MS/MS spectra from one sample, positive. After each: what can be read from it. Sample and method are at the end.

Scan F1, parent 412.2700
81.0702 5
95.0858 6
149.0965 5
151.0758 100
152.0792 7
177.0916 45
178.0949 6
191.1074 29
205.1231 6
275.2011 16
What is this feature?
Likely CCCCCC(CC(CCc1ccc(OC)c(OC)c1)OC(C)=O)OC(C)=O or a close isomer (C22H34O6, [M+NH4]+). Confidence 0.74. Retention time: 345 s.
Candidates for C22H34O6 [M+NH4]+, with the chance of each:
- CCCCCC(CC(CCc1ccc(OC)c(OC)c1)OC(C)=O)OC(C)=O 74%
- other 26%
Fragment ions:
- 81.0702: C6H9+
- 95.0858: C7H11+
- 149.0965: C10H13O+
- 151.0758: C9H11O2+
- 177.0916: C11H13O2+
- 191.1074: C12H15O2+
- 205.1231: C13H17O2+
- 275.2011: C18H27O2+

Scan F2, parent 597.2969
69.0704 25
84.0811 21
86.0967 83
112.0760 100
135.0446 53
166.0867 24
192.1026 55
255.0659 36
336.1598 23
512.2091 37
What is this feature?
Tentatively O=C(C1C(C=CC=Cc2ccc3c(c2)OCO3)C(C=Cc2ccc3c(c2)OCO3)C1C(=O)N1CCCCC1)N1CCCCC1 or a related isomer (C36H40N2O6, [M+H]+). Likely class: Benzodioxoles. Confidence 0.52. Retention time: 345 s.
Candidates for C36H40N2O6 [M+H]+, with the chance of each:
- O=C(C1C(C=CC=Cc2ccc3c(c2)OCO3)C(C=Cc2ccc3c(c2)OCO3)C1C(=O)N1CCCCC1)N1CCCCC1 19%
- O=C(C1C=CC(C=Cc2ccc3c(c2)OCO3)C(C=Cc2ccc3c(c2)OCO3)C1C(=O)N1CCCCC1)N1CCCCC1 5%
- other 76%
Fragment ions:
- 69.0704: C5H9+
- 84.0811: C5H10N+
- 86.0967: C5H12N+
- 112.0760: C6H10NO+
- 135.0446: C8H7O2+
- 166.0867: C9H12NO2+
- 192.1026: C11H14NO2+
- 255.0659: C15H11O4+
- 336.1598: C21H22NO3+
- 512.2091: C31H30NO6+ (C5H11N lost)

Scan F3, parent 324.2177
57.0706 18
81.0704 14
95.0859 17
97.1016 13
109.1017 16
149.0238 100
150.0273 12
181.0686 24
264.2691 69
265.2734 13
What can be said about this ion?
Tentative composition C18H30NO4+. Confidence 0.89. Retention time: 345 s.
Fragment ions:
- 57.0706: C4H9+
- 81.0704: C6H9+
- 95.0859: C7H11+
- 97.1016: C7H13+
- 109.1017: C8H13+
- 149.0238: C8H5O3+

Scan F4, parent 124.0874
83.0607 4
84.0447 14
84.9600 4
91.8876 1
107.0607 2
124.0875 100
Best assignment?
Tentative composition C6H10N3+. Retention time: 346 s.

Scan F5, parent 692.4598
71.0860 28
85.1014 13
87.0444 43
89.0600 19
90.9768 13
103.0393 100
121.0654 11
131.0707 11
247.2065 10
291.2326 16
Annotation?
Tentatively CCCCCCCCCc1ccc(OCCOCCOCCOCCOCCOCCOCCOCCOCCOCC(=O)O)cc1 or a related isomer (C35H62O12, [M+NH4]+). Confidence 0.53. Retention time: 346 s.
Candidates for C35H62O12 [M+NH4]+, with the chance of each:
- CCCCCCCCCc1ccc(OCCOCCOCCOCCOCCOCCOCCOCCOCCOCC(=O)O)cc1 42%
- CCC(C)CCC(CC)c1ccc(OCCOCCOCCOCCOCCOCCOCCOCCOCCOCC(=O)O)cc1 6%
- other 52%
Fragment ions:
- 71.0860: C5H11+
- 85.1014: C6H13+
- 87.0444: C4H7O2+
- 89.0600: C4H9O2+
- 103.0393: C4H7O3+
- 121.0654: C8H9O+
- 131.0707: C6H11O3+
- 247.2065: C17H27O+
- 291.2326: C19H31O2+

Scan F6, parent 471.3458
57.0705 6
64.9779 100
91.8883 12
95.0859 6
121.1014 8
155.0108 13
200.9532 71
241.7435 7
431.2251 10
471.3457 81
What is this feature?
By mass alone: 121.1014 C9H13+, 95.0859 C7H11+, 57.0705 C4H9+. No confident formula. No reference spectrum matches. Retention time: 346 s.

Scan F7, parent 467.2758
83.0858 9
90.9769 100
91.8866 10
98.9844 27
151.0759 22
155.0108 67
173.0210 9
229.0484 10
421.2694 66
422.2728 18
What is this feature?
By mass alone: 151.0759 C9H11O2+, 83.0858 C6H11+. No confident formula. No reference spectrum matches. Retention time: 347 s.

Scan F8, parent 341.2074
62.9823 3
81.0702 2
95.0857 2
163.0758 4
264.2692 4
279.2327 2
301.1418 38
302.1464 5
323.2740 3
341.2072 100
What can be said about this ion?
By mass alone: 95.0857 C7H11+, 81.0702 C6H9+. No confident formula. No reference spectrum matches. Retention time: 347 s.

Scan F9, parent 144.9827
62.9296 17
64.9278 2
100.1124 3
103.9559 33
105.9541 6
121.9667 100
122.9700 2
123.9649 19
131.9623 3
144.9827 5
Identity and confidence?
Reads as inorganic or metal-containing ion. Confidence 0.80. Retention time: 348 s.

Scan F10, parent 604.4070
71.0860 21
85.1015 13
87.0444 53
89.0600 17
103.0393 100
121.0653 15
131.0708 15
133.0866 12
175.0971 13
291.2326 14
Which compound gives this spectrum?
Tentatively CCCCCCCCCc1ccc(OCCOCCOCCOCCOCCOCCOCCOCC(=O)O)cc1 or a related isomer (C31H54O10, [M+NH4]+). Confidence 0.52. Retention time: 348 s.
Candidates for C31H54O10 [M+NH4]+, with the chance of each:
- CCCCCCCCCc1ccc(OCCOCCOCCOCCOCCOCCOCCOCC(=O)O)cc1 39%
- CCC(C)CCC(CC)c1ccc(OCCOCCOCCOCCOCCOCCOCCOCC(=O)O)cc1 5%
- CCCCCCC(C)(C)c1ccc(OCCOCCOCCOCCOCCOCCOCCOCC(=O)O)cc1 (in silico) 3%
- other 53%
Fragment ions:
- 71.0860: C5H11+
- 85.1015: C6H13+
- 87.0444: C4H7O2+
- 89.0600: C4H9O2+
- 103.0393: C4H7O3+
- 121.0653: C8H9O+
- 131.0708: C6H11O3+
- 133.0866: C6H13O3+
- 175.0971: C8H15O4+
- 291.2326: C19H31O2+

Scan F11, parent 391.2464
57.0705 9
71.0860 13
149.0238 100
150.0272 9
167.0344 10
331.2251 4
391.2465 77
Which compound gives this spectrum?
C21H36NaO5+; most likely C21H36O5 as [M+Na]+. No structure assigned. This scan alone may not settle the call. Confidence 0.86. Retention time: 349 s.
Candidates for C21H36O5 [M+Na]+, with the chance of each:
- 1,2r-diacetoxy-4r-hydroxy-n-heptadeca-16-yne, C#CCCCCCCCCCCCC(O)CC(COC(C)=O)OC(C)=O 8%
- [(2R,4R)-2-acetyloxy-1-hydroxyheptadec-16-yn-4-yl] acetate, C#CCCCCCCCCCCCC(CC(CO)OC(C)=O)OC(C)=O 8%
- 1,4r-diacetoxy-2r-hydroxy-n-heptadec-16-yne, C#CCCCCCCCCCCCC(CC(O)COC(C)=O)OC(C)=O 3%
- other 81%
Fragment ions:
- 57.0705: C4H9+
- 71.0860: C5H11+
- 149.0238: C8H5O3+
- 167.0344: C8H7O4+
- 331.2251: C19H32NaO3+ (C2H4O2 lost)
- 391.2465: C21H36NaO5+ precursor

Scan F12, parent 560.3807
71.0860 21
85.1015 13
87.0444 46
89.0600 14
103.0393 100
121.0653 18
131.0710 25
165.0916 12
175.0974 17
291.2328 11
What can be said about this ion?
Tentatively CCCCCCCCCc1ccc(OCCOCCOCCOCCOCCOCCOCC(=O)O)cc1 or a related isomer (C29H50O9, [M+NH4]+). Confidence 0.52. Retention time: 349 s.
Candidates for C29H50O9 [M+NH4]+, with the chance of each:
- CCCCCCCCCc1ccc(OCCOCCOCCOCCOCCOCCOCC(=O)O)cc1 36%
- CCC(C)CCC(CC)c1ccc(OCCOCCOCCOCCOCCOCCOCC(=O)O)cc1 8%
- other 56%
Fragment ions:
- 71.0860: C5H11+
- 85.1015: C6H13+
- 87.0444: C4H7O2+
- 89.0600: C4H9O2+
- 103.0393: C4H7O3+
- 121.0653: C8H9O+
- 131.0710: C6H11O3+
- 165.0916: C10H13O2+
- 175.0974: C8H15O4+
- 291.2328: C19H31O2+

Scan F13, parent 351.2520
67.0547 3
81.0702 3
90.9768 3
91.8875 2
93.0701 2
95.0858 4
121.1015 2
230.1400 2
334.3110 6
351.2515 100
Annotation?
By mass alone: 121.1015 C9H13+, 95.0858 C7H11+, 93.0701 C7H9+, 81.0702 C6H9+, 67.0547 C5H7+. No confident formula. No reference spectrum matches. Retention time: 350 s.

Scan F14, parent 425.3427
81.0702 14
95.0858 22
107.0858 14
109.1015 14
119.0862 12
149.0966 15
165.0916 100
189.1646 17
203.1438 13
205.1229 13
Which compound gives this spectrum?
[M+H]+ of C29H44O2; best candidate, uncertain: alpha-Tocotrienol, CC(C)=CCCC(C)=CCCC(C)=CCCC1(C)CCc2c(C)c(O)c(C)c(C)c2O1. Likely class: Prenol lipids. Confidence 0.57. Retention time: 350 s.
Candidates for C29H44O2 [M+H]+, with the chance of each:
- alpha-Tocotrienol, CC(C)=CCCC(C)=CCCC(C)=CCCC1(C)CCc2c(C)c(O)c(C)c(C)c2O1 57%
- CC(C)=CCCC(C)=CCCC(C)=CCCC(C)=CCc1c(C)c(C)c(O)c(O)c1C 7%
- COc1cc2c(c(C)c1C)OC(C)(CCC=C(C)CCC=C(C)CCC=C(C)C)CC2 6%
- other 30%
Fragment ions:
- 81.0702: C6H9+
- 95.0858: C7H11+
- 107.0858: C8H11+
- 109.1015: C8H13+
- 119.0862: C9H11+
- 149.0966: C10H13O+
- 165.0916: C10H13O2+
- 189.1646: C14H21+
- 203.1438: C14H19O+
- 205.1229: C13H17O2+

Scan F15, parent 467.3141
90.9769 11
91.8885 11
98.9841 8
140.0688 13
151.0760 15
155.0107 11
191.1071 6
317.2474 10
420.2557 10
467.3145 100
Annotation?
Tentative composition C28H44NaO4+. This scan alone may not settle the call. Retention time: 351 s.

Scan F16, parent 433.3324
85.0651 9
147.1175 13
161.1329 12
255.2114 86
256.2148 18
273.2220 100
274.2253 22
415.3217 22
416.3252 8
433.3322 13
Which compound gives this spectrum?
Tentatively Barbourgenin, CC1C2C(CC3C4CCC5CC(O)CCC5(C)C4CCC32C)OC12CCC(CO)CO2 or a related isomer (C27H44O4, [M+H]+). Confidence 0.50. Retention time: 352 s.
Fragment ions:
- 85.0651: C5H9O+
- 147.1175: C11H15+
- 161.1329: C12H17+
- 255.2114: C19H27+
- 273.2220: C19H29O+
- 415.3217: C27H43O3+ (H2O lost)
- 433.3322: C27H45O4+ precursor

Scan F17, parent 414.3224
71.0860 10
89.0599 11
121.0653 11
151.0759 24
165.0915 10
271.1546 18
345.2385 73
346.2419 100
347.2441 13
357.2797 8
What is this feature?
C23H44NO5+; most likely C23H40O5 as [M+NH4]+. No structure assigned. Some main peaks are unassigned, so the spectrum may be mixed. Retention time: 352 s.

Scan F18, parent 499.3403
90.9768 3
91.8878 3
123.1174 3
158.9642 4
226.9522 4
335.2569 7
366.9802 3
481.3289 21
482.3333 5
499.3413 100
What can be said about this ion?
Tentative composition C29H48NaO5+. Retention time: 352 s.

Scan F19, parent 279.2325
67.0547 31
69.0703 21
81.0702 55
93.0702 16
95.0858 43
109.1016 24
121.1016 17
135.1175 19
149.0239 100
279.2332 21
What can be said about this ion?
Ion formula C18H31O2+; adduct and structure open. Confidence 1.00. Retention time: 352 s.
Fragment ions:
- 67.0547: C5H7+
- 69.0703: C5H9+
- 81.0702: C6H9+
- 93.0702: C7H9+
- 95.0858: C7H11+
- 109.1016: C8H13+
- 121.1016: C9H13+
- 135.1175: C10H15+
- 279.2332: C18H31O2+ precursor

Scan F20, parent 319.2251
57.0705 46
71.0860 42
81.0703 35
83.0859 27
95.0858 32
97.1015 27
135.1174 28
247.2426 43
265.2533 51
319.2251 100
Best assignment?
Tentative composition C18H32NaO3+. Confidence 0.50. Retention time: 353 s.
Fragment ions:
- 57.0705: C4H9+
- 71.0860: C5H11+
- 81.0703: C6H9+
- 83.0859: C6H11+
- 95.0858: C7H11+
- 97.1015: C7H13+
- 135.1174: C10H15+
- 319.2251: C18H32NaO3+ precursor

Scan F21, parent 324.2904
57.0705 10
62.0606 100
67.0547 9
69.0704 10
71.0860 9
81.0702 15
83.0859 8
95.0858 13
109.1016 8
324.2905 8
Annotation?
A weak lead: NAE 18:2, C20H37NO2, [M+H]+. Confidence 0.68. Retention time: 353 s.
Fragment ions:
- 57.0705: C4H9+
- 62.0606: C2H8NO+
- 67.0547: C5H7+
- 69.0704: C5H9+
- 71.0860: C5H11+
- 81.0702: C6H9+
- 83.0859: C6H11+
- 95.0858: C7H11+
- 109.1016: C8H13+
- 324.2905: C20H38NO2+ precursor

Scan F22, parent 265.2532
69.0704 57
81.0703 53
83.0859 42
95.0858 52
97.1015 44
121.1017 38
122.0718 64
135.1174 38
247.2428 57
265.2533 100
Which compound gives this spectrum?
Ion formula C18H33O+; adduct and structure open. Confidence 1.00. Retention time: 355 s.
Fragment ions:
- 69.0704: C5H9+
- 81.0703: C6H9+
- 83.0859: C6H11+
- 95.0858: C7H11+
- 97.1015: C7H13+
- 121.1017: C9H13+
- 135.1174: C10H15+
- 247.2428: C18H31+ (H2O lost)
- 265.2533: C18H33O+ precursor

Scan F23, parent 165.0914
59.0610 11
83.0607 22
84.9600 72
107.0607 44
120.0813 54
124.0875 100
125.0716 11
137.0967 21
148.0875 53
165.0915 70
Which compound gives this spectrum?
Precursor loses CO to 137.0967. By mass alone: 148.0875 C8H10N3+, 137.0967 C9H13O+, 125.0716 C6H9N2O+, 124.0875 C6H10N3+, 120.0813 C8H10N+, 107.0607 C6H7N2+, 59.0610 C2H7N2+. Commonly read as 120.0813 (phenylalanine immonium), though other structures fit. No confident formula. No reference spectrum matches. Retention time: 356 s.

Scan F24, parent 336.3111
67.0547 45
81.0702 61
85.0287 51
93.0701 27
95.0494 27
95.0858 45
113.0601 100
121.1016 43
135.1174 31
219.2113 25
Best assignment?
Tentatively Triethylene Glycol Monododecyl Ether, CCCCCCCCCCCCOCCOCCOCCO or a related isomer (C18H38O4, [M+NH4]+). Confidence 0.55. Retention time: 358 s.
Candidates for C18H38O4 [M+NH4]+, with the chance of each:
- Triethylene Glycol Monododecyl Ether, CCCCCCCCCCCCOCCOCCOCCO 19%
- other 81%
Fragment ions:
- 67.0547: C5H7+
- 81.0702: C6H9+
- 85.0287: C4H5O2+
- 93.0701: C7H9+
- 95.0494: C6H7O+
- 95.0858: C7H11+
- 113.0601: C6H9O2+
- 121.1016: C9H13+
- 135.1174: C10H15+
- 219.2113: C16H27+

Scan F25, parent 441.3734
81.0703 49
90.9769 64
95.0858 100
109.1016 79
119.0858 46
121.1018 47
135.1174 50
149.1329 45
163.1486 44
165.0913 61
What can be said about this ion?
By mass alone: 163.1486 C12H19+, 149.1329 C11H17+, 135.1174 C10H15+, 121.1018 C9H13+, 119.0858 C9H11+, 109.1016 C8H13+, 95.0858 C7H11+, 81.0703 C6H9+. No confident formula. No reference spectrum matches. Retention time: 360 s.

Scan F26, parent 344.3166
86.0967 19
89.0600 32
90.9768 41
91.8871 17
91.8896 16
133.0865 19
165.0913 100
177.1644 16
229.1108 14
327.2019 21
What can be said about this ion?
Ion formula C20H42NO3+; adduct and structure open. Retention time: 362 s.

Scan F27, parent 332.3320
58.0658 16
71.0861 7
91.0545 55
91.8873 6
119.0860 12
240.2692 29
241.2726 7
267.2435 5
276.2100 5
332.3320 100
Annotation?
Tentatively Benzyl-dimethyl-tetradecylammonium, CCCCCCCCCCCCCC[N+](C)(C)Cc1ccccc1 or a related isomer (C23H42N, [M]+). Likely class: Benzene and substituted derivatives. This scan alone may not settle the call. Confidence 0.56. Retention time: 362 s.
Candidates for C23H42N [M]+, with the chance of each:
- Benzyl-dimethyl-tetradecylammonium, CCCCCCCCCCCCCC[N+](C)(C)Cc1ccccc1 35%
- other 65%
Fragment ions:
- 58.0658: C3H8N+
- 71.0861: C5H11+
- 91.0545: C7H7+
- 119.0860: C9H11+
- 240.2692: C16H34N+ (C7H8 lost)
- 332.3320: C23H42N+ precursor

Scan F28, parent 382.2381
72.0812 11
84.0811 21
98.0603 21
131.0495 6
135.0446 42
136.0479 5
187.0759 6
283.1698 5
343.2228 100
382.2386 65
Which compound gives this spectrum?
C24H32NO3+; most likely C24H31NO3 as [M+H]+. No structure assigned. Retention time: 365 s.

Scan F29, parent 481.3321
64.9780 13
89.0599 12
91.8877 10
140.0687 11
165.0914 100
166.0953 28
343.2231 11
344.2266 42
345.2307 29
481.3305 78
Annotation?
By mass alone: 89.0599 C4H9O2+. No confident formula. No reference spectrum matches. Retention time: 365 s.

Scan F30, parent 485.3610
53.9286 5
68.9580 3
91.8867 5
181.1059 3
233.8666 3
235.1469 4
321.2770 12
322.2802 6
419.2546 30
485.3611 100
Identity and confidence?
Tentative composition C29H50NaO4+. Another ion of the same compound would help confirm this. Retention time: 367 s.

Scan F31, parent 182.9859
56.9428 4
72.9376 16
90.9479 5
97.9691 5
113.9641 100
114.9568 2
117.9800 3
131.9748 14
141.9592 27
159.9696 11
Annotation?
Reads as inorganic or metal-containing ion. Confidence 0.80. Retention time: 368 s.

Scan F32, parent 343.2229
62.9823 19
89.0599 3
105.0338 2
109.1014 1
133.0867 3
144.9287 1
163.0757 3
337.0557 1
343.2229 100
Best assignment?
By mass alone: 133.0867 C6H13O3+, 109.1014 C8H13+, 89.0599 C4H9O2+. Commonly read as 89.0599 (polyethylene glycol unit), though other structures fit. No confident formula. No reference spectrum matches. Retention time: 369 s.

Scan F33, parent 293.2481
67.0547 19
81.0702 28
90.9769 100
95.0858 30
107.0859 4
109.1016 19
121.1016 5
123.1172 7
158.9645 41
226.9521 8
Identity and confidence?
Ion formula C19H33O2+; adduct and structure open. Some main peaks are unassigned, so the spectrum may be mixed. Retention time: 369 s.

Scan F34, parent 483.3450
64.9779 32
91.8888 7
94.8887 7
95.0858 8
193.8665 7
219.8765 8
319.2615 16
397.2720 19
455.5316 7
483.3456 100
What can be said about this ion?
Tentative composition C26H47N2O6+. This scan alone may not settle the call. Retention time: 369 s.

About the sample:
Species: Homo sapiens
Acquired on: Q Exactive
Extract: methanol-water (1:1)
Material: feces
Treatment: vegan diet
Material form: aqueous
Method: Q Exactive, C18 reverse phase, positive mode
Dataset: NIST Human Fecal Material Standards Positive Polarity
